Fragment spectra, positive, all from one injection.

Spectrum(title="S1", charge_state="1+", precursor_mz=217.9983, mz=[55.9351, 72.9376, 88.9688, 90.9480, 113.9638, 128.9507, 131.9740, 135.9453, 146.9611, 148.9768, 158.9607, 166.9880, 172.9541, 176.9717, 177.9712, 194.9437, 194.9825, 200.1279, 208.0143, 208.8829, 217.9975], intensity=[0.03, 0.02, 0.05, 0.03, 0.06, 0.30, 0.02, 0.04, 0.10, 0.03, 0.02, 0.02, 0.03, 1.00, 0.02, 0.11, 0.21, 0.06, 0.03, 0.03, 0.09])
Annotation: Reads as inorganic or metal-containing ion. Observed at 747 s.

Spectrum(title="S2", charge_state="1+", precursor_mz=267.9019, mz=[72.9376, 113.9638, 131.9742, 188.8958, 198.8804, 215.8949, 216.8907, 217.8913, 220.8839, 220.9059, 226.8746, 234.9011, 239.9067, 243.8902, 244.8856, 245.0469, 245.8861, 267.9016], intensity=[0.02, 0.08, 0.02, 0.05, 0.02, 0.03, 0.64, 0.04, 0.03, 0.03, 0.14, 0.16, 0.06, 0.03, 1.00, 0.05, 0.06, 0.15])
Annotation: Reads as inorganic or metal-containing ion. Observed at 747 s.

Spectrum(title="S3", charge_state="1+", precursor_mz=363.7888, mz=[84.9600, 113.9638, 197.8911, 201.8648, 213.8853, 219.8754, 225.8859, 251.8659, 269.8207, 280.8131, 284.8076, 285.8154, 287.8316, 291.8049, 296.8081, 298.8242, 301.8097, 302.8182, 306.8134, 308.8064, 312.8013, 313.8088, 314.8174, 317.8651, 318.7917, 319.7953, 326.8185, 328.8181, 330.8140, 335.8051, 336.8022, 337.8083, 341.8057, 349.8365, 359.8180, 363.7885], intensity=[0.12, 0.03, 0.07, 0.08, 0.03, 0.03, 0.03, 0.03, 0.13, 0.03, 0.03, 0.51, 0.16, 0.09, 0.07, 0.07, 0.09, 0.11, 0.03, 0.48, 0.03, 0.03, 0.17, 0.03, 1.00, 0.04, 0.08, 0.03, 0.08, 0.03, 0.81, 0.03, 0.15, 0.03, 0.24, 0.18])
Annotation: Reads as inorganic or metal-containing ion. Observed at 748 s.

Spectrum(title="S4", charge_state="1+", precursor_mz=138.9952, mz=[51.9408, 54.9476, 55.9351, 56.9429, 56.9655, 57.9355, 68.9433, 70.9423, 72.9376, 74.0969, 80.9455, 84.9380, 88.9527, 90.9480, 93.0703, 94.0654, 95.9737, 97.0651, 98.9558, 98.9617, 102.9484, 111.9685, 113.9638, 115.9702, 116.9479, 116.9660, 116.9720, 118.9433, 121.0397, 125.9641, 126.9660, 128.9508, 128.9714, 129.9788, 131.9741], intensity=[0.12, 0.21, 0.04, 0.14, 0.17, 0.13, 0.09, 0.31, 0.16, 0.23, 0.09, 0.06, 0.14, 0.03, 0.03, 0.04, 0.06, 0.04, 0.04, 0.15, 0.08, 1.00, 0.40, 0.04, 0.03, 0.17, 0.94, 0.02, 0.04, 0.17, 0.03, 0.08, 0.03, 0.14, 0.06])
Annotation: Reads as inorganic or metal-containing ion. Observed at 748 s.

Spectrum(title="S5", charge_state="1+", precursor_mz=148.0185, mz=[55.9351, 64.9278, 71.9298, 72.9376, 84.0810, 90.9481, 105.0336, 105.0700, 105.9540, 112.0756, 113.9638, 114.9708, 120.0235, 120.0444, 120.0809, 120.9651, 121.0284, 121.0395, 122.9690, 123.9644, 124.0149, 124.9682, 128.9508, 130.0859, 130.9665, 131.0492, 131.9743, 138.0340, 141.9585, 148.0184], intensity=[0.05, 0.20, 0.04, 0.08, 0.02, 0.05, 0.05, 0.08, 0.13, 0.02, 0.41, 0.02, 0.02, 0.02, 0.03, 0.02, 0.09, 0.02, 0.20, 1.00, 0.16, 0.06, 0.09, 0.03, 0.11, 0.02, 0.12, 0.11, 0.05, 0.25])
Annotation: Reads as inorganic or metal-containing ion. Observed at 748 s.

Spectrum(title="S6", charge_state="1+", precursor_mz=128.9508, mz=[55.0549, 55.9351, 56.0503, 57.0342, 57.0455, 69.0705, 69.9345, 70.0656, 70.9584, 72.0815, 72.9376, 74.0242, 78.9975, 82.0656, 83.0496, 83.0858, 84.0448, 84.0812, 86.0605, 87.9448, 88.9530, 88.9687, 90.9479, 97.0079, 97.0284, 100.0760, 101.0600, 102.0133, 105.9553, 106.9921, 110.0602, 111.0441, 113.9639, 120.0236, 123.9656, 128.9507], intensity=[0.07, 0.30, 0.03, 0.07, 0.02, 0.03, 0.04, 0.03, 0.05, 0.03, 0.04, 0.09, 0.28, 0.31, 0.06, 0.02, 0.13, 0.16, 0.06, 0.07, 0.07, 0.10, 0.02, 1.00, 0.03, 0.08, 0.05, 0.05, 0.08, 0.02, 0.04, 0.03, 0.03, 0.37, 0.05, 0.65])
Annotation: Formula: undetermined. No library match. Observed at 749 s.

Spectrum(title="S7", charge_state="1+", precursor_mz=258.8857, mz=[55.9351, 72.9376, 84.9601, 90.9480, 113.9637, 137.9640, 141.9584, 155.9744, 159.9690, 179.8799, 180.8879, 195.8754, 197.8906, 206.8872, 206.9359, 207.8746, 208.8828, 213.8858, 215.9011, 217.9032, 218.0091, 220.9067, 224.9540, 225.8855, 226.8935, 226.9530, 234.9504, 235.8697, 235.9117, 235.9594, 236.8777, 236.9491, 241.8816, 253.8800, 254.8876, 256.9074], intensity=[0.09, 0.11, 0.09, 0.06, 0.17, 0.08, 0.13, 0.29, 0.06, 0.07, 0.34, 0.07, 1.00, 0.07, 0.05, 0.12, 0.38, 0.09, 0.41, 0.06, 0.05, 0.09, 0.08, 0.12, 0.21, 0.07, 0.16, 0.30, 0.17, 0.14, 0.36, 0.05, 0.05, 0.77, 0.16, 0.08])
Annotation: Reads as inorganic or metal-containing ion. Observed at 749 s.

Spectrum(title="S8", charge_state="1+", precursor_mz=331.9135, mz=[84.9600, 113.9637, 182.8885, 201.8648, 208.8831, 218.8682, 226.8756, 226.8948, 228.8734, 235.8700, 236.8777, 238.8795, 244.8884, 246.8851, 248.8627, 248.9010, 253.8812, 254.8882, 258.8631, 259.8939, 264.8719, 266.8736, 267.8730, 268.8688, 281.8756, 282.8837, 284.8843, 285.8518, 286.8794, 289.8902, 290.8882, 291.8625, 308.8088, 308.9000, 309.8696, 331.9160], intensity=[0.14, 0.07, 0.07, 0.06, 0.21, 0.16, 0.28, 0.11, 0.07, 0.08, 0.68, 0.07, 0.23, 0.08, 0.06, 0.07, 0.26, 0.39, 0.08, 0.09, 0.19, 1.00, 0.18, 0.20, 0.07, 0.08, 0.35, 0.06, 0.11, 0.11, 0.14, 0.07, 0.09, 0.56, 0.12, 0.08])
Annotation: Reads as inorganic or metal-containing ion. Observed at 749 s.

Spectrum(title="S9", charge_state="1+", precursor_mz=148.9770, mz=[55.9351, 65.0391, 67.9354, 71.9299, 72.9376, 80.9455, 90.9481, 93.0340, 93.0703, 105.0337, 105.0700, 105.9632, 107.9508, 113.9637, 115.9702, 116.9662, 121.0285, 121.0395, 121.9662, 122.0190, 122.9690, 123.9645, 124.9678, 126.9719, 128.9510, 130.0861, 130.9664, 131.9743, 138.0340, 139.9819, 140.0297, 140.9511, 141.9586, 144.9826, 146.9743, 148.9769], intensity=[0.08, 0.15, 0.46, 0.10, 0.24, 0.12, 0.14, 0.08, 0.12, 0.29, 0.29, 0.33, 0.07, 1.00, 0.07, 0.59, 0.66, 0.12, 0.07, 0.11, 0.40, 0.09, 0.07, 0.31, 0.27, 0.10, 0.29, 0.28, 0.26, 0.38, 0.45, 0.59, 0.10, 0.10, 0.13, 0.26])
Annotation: Reads as inorganic or metal-containing ion. Observed at 749 s.

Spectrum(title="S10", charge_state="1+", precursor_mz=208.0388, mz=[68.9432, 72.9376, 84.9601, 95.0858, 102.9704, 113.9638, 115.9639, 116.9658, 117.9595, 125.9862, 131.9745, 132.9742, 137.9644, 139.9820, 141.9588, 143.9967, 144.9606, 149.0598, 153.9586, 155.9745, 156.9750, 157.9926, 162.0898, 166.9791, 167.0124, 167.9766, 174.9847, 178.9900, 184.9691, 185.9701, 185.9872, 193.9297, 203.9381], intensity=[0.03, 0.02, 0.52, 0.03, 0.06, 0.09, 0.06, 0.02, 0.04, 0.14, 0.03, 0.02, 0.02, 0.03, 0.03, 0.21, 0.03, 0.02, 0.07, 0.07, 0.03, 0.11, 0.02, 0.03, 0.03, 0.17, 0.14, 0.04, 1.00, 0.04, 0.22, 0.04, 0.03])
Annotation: Probably not a sample metabolite as such: calcium adduct ion, CaC7H10N3O2+. Observed at 749 s.

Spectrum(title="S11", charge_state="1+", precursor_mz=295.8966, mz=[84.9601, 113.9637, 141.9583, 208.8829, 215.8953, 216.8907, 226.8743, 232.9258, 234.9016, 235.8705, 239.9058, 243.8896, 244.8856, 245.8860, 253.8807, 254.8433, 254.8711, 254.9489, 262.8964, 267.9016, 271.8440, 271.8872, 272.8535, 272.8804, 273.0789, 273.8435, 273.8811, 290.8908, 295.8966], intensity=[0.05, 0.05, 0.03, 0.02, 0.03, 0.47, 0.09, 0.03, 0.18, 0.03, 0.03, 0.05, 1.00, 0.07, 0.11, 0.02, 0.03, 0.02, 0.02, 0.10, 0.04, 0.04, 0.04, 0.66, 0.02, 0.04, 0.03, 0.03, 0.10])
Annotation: Reads as inorganic or metal-containing ion. Observed at 750 s.

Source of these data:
Instrument: Q Exactive
Run type: standard
Method: C18 positive ESI Q Exactive Plus
Title: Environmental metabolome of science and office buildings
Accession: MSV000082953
